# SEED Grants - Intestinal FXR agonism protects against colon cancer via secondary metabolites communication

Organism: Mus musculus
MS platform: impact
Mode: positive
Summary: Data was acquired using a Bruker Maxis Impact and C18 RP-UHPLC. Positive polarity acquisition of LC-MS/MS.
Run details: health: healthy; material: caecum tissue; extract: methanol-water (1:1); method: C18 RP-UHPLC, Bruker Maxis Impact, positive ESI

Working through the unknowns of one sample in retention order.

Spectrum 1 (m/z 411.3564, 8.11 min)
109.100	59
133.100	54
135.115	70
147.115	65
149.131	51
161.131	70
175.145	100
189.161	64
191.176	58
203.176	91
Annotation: No confident formula. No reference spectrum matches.

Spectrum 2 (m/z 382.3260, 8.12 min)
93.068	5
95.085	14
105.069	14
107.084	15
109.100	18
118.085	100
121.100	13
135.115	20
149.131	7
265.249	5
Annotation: Fragments with one fitting formula: 118.085 C5H12NO2+, 109.100 C8H13+, 105.069 C8H9+, 95.085 C7H11+. No confident formula. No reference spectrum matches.

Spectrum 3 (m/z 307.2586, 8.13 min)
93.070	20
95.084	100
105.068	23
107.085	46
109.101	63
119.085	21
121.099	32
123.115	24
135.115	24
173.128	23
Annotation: Fragments with one fitting formula: 107.085 C8H11+, 93.070 C7H9+. No confident formula. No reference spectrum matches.

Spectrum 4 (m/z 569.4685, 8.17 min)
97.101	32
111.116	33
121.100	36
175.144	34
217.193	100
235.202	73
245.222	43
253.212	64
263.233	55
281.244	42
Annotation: Fragments with one fitting formula: 111.116 C8H15+, 97.101 C7H13+. No confident formula. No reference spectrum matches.

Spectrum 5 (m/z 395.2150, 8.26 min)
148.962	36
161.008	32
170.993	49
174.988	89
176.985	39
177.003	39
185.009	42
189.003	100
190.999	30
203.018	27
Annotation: No confident formula. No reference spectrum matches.

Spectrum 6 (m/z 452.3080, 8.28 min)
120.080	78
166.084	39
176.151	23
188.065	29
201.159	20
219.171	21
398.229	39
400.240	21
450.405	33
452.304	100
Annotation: No confident formula. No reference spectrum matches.

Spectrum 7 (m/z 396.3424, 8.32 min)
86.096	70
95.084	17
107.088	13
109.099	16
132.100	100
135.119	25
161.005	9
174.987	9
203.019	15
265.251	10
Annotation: Fragments with one fitting formula: 86.096 C5H12N+. No confident formula. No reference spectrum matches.

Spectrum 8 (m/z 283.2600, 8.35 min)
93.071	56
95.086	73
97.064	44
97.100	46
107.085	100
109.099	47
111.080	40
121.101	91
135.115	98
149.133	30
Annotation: Likely formula C18H34O2 ([M+H]+, ion C18H35O2+). Likely class: Fatty Acyls.
Annotated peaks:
- 93.071 C7H9+
- 95.086 C7H11+
- 97.064 C6H9O+
- 107.085 C8H11+
- 111.080 C7H11O+
- 121.101 C9H13+
- 149.133 C11H17+

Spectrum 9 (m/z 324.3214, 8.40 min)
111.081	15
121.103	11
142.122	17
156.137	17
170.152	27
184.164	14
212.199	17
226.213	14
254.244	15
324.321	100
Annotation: Fragments with one fitting formula: 111.081 C7H11O+. No confident formula. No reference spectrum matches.

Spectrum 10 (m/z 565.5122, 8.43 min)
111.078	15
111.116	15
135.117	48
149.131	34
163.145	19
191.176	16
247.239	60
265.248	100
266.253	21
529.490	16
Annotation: Precursor loses 2 H2O to 529.490. Fragments with one fitting formula: 135.117 C10H15+, 111.116 C8H15+. No confident formula. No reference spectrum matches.

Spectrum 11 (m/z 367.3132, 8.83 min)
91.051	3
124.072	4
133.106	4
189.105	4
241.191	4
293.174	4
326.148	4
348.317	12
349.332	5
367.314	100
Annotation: No confident formula. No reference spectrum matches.

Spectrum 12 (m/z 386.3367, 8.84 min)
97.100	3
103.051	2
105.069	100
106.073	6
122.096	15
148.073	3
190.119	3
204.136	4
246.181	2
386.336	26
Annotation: Fragments with one fitting formula: 122.096 C8H12N+, 105.069 C8H9+. Tentative formulas, best first: C21H44N3O3+ (75% of fragment height). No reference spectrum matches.

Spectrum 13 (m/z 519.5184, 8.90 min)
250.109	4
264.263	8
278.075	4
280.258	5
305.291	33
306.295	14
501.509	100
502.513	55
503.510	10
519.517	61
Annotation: Reads as inorganic or metal-containing ion.

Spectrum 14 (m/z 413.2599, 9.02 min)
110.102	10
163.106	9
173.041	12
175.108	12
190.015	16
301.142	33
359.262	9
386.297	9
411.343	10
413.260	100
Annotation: No confident formula. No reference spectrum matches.

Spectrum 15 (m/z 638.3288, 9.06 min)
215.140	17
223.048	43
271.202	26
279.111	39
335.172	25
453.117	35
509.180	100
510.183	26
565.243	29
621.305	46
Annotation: Precursor loses NH3 to 621.305. Tentative formulas, best first: C34H49NNaO9+ (88% of fragment height). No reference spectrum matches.
